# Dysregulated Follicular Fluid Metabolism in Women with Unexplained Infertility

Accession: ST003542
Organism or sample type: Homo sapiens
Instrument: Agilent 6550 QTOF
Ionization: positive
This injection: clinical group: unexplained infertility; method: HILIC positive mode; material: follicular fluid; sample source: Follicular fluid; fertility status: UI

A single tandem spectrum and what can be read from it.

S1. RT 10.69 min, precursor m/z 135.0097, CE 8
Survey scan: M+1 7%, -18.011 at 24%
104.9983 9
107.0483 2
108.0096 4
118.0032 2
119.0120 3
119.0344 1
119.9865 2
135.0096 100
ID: Tentative composition C4H7O3S+. May be an in-source fragment.
